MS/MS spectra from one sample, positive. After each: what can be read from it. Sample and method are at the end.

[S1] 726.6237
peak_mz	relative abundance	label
55.055	162	C4H7+
57.070	571	C4H9+
67.055	494	C5H7+
69.070	304	C5H9+
71.086	500	C5H11+
79.055	177	C6H7+
81.070	731	C6H9+
83.086	292	C6H11+
85.101	310	C6H13+
86.097	124	C5H12N+
93.070	205	C7H9+
95.086	1000	C7H11+
96.089	99
97.101	142	C7H13+
107.086	146	C8H11+
109.101	463	C8H13+
121.101	179	C9H13+
123.117	164	C9H15+
135.117	194	C10H15+
146.982	118
155.143	163	C10H19O+
229.180	111	C13H25O3+
337.275	103	C21H37O3+
339.290	107	C21H39O3+
381.301	133	C23H41O4+
411.347	310	C25H47O4+
439.379	168	C27H51O4+
467.409	113	C29H55O4+
Call: Best ion formula, uncertain: C43H84NO7+. Another ion of the same compound would help confirm this. RT = 385 s

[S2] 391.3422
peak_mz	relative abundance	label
52.901	14
57.027	16
57.070	91	C4H9+
69.070	24
71.086	138	C5H11+
87.044	26
89.060	1000
90.063	46
91.049	16
94.066	18
95.002	17
95.086	31
102.082	21
107.070	80	C4H11O3+
119.033	19
130.105	19
133.007	20
133.086	434
135.888	19
149.024	748
150.027	58
151.097	165	C6H15O4+
167.034	74
177.112	43
195.123	425	C8H19O5+
196.126	44
272.040	20
Call: [M+H]+ of C22H46O5; a weak lead is 2-[2-[2-(2-tetradecoxyethoxy)ethoxy]ethoxy]ethanol, CCCCCCCCCCCCCCOCCOCCOCCOCCO or something close to it. Likely class: Organooxygen compounds. RT = 385 s.
Possible structures for C22H46O5 [M+H]+ (probability): 2-[2-[2-(2-tetradecoxyethoxy)ethoxy]ethoxy]ethanol, CCCCCCCCCCCCCCOCCOCCOCCOCCO (0.65); not listed (0.35)

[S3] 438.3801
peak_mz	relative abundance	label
55.055	28
57.070	171	C4H9+
67.055	50	C5H7+
69.070	20
70.027	21
71.086	157	C5H11+
81.070	119	C6H9+
83.086	26
85.101	118	C6H13+
87.044	27
89.060	1000
90.063	33
95.086	156	C7H11+
97.101	48	C7H13+
108.113	26
109.101	85	C8H13+
123.117	23
133.086	690
134.089	42
151.097	74	C6H15O4+
177.112	59
195.123	63	C8H19O5+
239.149	698	C10H23O6+
240.153	48
Call: Ion C23H52NO6+, likely [M+NH4]+ of C23H48O6; structure open. RT = 385 s.
Possible structures for C23H48O6 [M+NH4]+ (probability): 2-[2-[2-[2-(2-tridecoxyethoxy)ethoxy]ethoxy]ethoxy]ethanol, CCCCCCCCCCCCCOCCOCCOCCOCCOCCO (0.13); CCCCCCCCCCCC(C)OCCOCCOCCOCCOCCO (in silico) (0.08); CCCCCCCC(CCCCC)OCCOCCOCCOCCOCCO (0.03); not listed (0.76)

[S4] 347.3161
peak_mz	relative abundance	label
53.059	15
71.086	26
87.044	20
89.060	1000
90.063	19
90.977	52
91.890	21
102.101	19
107.070	53	C4H11O3+
109.931	18
131.071	34
133.086	154
134.089	27
151.097	677	C6H15O4+
152.100	46
183.155	20
204.198	18
220.107	19
239.143	21
305.341	21
Call: [M+H]+ of C20H42O4; probably 2-[2-(2-tetradecoxyethoxy)ethoxy]ethanol, CCCCCCCCCCCCCCOCCOCCOCCO or a near isomer. RT = 386 s.
Possible structures for C20H42O4 [M+H]+ (probability): 2-[2-(2-tetradecoxyethoxy)ethoxy]ethanol, CCCCCCCCCCCCCCOCCOCCOCCO (0.74); not listed (0.26)

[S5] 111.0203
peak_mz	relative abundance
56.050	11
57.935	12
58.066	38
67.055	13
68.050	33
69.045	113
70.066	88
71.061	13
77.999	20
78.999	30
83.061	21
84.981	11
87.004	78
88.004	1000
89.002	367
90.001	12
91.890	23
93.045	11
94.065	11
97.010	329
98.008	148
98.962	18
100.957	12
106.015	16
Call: Formula: undetermined. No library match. RT = 389 s

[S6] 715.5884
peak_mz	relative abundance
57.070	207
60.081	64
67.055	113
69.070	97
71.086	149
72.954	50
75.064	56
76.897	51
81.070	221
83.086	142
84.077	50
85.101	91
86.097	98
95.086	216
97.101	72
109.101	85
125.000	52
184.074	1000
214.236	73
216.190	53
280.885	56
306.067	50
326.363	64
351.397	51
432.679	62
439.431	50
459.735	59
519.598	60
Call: Fragments with one fitting formula: 109.101 C8H13+, 97.101 C7H13+, 95.086 C7H11+, 86.097 C5H12N+, 85.101 C6H13+, 83.086 C6H11+, 81.070 C6H9+, 71.086 C5H11+, 69.070 C5H9+, 67.055 C5H7+, 60.081 C3H10N+, 57.070 C4H9+. Formula: undetermined. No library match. RT = 389 s

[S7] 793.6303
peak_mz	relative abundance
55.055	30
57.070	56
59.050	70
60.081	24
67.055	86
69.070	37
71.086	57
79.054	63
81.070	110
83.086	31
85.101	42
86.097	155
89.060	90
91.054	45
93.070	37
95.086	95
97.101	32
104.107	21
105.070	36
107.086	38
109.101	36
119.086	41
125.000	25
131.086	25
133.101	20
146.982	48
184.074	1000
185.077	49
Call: Fragments with one fitting formula: 95.086 C7H11+, 89.060 C4H9O2+, 86.097 C5H12N+, 81.070 C6H9+, 79.054 C6H7+, 71.086 C5H11+, 67.055 C5H7+, 59.050 C3H7O+, 57.070 C4H9+. Formula: undetermined. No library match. RT = 391 s

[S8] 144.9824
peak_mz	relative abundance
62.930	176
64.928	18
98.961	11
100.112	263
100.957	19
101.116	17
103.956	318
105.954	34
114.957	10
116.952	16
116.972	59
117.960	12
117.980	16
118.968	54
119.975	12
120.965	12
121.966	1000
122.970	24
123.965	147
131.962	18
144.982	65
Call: Reads as inorganic or metal-containing ion. RT = 393 s

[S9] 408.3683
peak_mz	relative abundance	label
56.892	21
57.070	102	C4H9+
65.048	22
69.064	27
69.070	31
71.050	24
71.086	66	C5H11+
73.928	26
83.086	31
89.060	1000
93.070	33
95.086	41	C7H11+
97.065	44	C6H9O+
97.101	32
107.070	111	C4H11O3+
107.086	30
109.102	40
128.002	26
133.086	506
134.089	26
142.984	30
151.097	74	C6H15O4+
177.112	79
195.123	1000	C8H19O5+
196.126	79
238.017	30
318.784	30
392.135	30
Call: [M+NH4]+ of C22H46O5; a weak lead is 2-[2-[2-(2-tetradecoxyethoxy)ethoxy]ethoxy]ethanol, CCCCCCCCCCCCCCOCCOCCOCCOCCO or something close to it. Likely class: Organooxygen compounds. RT = 393 s.
Possible structures for C22H46O5 [M+NH4]+ (probability): 2-[2-[2-(2-tetradecoxyethoxy)ethoxy]ethoxy]ethanol, CCCCCCCCCCCCCCOCCOCCOCCOCCO (0.62); not listed (0.38)

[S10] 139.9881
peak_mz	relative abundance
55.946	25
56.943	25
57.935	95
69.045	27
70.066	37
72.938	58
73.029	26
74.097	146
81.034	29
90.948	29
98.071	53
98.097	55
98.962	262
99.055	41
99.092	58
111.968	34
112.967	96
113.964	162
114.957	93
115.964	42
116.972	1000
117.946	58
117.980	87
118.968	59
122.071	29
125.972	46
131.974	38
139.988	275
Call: Reads as inorganic or metal-containing ion. RT = 395 s

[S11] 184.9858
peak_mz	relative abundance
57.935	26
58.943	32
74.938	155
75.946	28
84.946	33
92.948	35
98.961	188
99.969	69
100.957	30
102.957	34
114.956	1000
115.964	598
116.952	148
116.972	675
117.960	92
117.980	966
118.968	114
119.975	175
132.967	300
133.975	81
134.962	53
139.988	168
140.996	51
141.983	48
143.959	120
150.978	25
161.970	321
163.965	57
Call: Reads as inorganic or metal-containing ion. RT = 397 s

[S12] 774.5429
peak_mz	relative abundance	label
55.055	56	C4H7+
57.034	50	C3H5O+
57.070	70	C4H9+
59.050	52	C3H7O+
67.055	216	C5H7+
69.070	77	C5H9+
79.055	147	C6H7+
81.070	183	C6H9+
86.097	88	C5H12N+
89.060	50
91.054	181	C7H7+
93.070	187	C7H9+
95.086	187	C7H11+
105.070	94	C8H9+
107.086	93	C8H11+
109.101	64	C8H13+
117.070	45	C9H9+
119.086	98	C9H11+
121.102	72	C9H13+
131.086	72	C10H11+
133.101	80	C10H13+
145.102	41	C11H13+
184.074	1000	C5H15NO4P+
185.077	63
292.301	54	C20H38N+
385.275	270	C25H37O3+
386.277	65
390.278	123	C20H41NO4P+
Call: Best ion formula, uncertain: C45H77NO7P+. Likely class: Glycerophospholipids. RT = 412 s

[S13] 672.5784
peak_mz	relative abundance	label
55.055	161	C4H7+
57.070	1000	C4H9+
67.055	349	C5H7+
69.070	421	C5H9+
71.086	695	C5H11+
81.070	769	C6H9+
83.086	399	C6H11+
85.101	473	C6H13+
93.070	102	C7H9+
95.086	963	C7H11+
97.101	273	C7H13+
109.101	464	C8H13+
121.101	160	C9H13+
123.117	152	C9H15+
153.128	130	C10H17O+
155.143	169	C10H19O+
183.174	202	C12H23O+
229.180	154	C13H25O3+
257.212	232	C15H29O3+
285.243	126	C17H33O3+
409.332	220
411.348	252	C25H47O4+
412.351	123
437.363	226
439.378	669	C27H51O4+
440.383	209
466.397	104
467.410	327	C29H55O4+
Call: Best ion formula, uncertain: C39H78NO7+. RT = 412 s

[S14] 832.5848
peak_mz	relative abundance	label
55.055	14
57.070	31
59.050	15
60.081	26
67.055	45	C5H7+
69.070	16
71.086	24
79.055	22
81.070	59	C6H9+
83.086	23
85.101	20
86.097	251	C5H12N+
89.060	25
93.070	31
95.086	77	C7H11+
97.101	20
105.070	14
107.086	19
109.101	43	C8H13+
119.086	15
121.101	24
125.000	52
135.117	25
146.982	147	C2H5NaO4P+
184.074	1000
185.077	29
261.222	17
299.062	13
Call: Best ion formula, uncertain: C46H84NNaO8P+. Likely class: Glycerophospholipids. RT = 412 s

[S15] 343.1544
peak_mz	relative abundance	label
60.045	32
68.054	23
72.020	24
78.971	21
89.060	23
95.871	30
99.044	31
100.008	23
105.034	725	C7H5O+
106.037	58
117.018	24
134.077	28
163.076	1000	C10H11O2+
164.079	102
193.917	27
Call: [M+H]+ of C20H22O5; best candidate, uncertain: Di(propylene glycol) dibenzoate, CC(COCC(C)OC(=O)c1ccccc1)OC(=O)c1ccccc1. Likely class: Benzene and substituted derivatives. RT = 413 s.
Possible structures for C20H22O5 [M+H]+ (probability): Di(propylene glycol) dibenzoate, CC(COCC(C)OC(=O)c1ccccc1)OC(=O)c1ccccc1 (0.60); 2-(2-benzoyloxypropoxy)propyl benzoate, CC(COC(=O)c1ccccc1)OCC(C)OC(=O)c1ccccc1 (0.11); 3-(3-benzoyloxypropoxy)propyl benzoate, O=C(OCCCOCCCOC(=O)c1ccccc1)c1ccccc1 (0.10); 2-(1-benzoyloxypropan-2-yloxy)propyl benzoate, CC(COC(=O)c1ccccc1)OC(C)COC(=O)c1ccccc1 (0.09); not listed (0.10)

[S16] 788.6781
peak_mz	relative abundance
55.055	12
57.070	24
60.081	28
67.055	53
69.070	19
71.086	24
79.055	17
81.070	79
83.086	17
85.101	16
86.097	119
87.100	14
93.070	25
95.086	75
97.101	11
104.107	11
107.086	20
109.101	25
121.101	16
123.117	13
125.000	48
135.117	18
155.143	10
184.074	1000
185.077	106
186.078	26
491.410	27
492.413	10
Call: Fragments with one fitting formula: 95.086 C7H11+, 86.097 C5H12N+, 81.070 C6H9+, 67.055 C5H7+. Formula: undetermined. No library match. RT = 414 s

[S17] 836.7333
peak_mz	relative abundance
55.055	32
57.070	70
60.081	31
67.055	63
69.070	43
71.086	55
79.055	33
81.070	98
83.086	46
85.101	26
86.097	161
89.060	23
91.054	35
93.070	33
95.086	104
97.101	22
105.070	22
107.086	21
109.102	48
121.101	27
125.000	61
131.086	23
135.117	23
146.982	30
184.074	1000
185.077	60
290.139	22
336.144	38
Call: Fragments with one fitting formula: 95.086 C7H11+, 86.097 C5H12N+, 81.070 C6H9+, 71.086 C5H11+, 67.055 C5H7+. Formula: undetermined. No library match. RT = 415 s

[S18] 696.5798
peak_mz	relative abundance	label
55.055	126	C4H7+
57.070	533	C4H9+
67.055	374	C5H7+
69.070	300	C5H9+
71.086	525	C5H11+
79.055	113	C6H7+
81.070	795	C6H9+
83.086	299	C6H11+
85.101	305	C6H13+
93.070	138	C7H9+
95.086	1000	C7H11+
97.101	168	C7H13+
107.086	153	C8H11+
109.101	299	C8H13+
121.101	104	C9H13+
123.117	204	C9H15+
135.117	177	C10H15+
137.133	129	C10H17+
153.128	140	C10H17O+
155.143	229	C10H19O+
227.165	104	C13H23O3+
229.180	163	C13H25O3+
257.212	76	C15H29O3+
383.316	125	C23H43O4+
409.332	117	C25H45O4+
411.348	271	C25H47O4+
439.379	78	C27H51O4+
491.410	226	C31H55O4+
Call: Best ion formula, uncertain: C41H78NO7+. RT = 416 s

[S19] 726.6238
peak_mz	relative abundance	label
55.055	142	C4H7+
57.070	672	C4H9+
67.055	465	C5H7+
69.070	316	C5H9+
71.086	583	C5H11+
79.055	166	C6H7+
81.070	786	C6H9+
83.086	323	C6H11+
85.101	353	C6H13+
86.097	154	C5H12N+
91.054	102	C7H7+
93.070	208	C7H9+
95.086	1000	C7H11+
97.101	201	C7H13+
107.086	178	C8H11+
109.101	421	C8H13+
121.101	152	C9H13+
123.117	172	C9H15+
135.117	244	C10H15+
137.133	107	C10H17+
146.982	339
155.143	180	C10H19O+
229.180	80	C13H25O3+
339.290	76	C21H39O3+
381.300	145	C23H41O4+
411.347	337	C25H47O4+
439.379	147	C27H51O4+
467.410	118	C29H55O4+
Call: Best ion formula, uncertain: C43H84NO7+. Another ion of the same compound would help confirm this. RT = 417 s

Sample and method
Acquired on: Q Exactive
Preparation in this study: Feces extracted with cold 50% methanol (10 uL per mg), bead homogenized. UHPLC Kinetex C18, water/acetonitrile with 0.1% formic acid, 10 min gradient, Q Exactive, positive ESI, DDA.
Run type: pooled QC
Method: C18 positive mode DDA Q Exactive
Data set: Maternal Infant Mouse Antibiotics
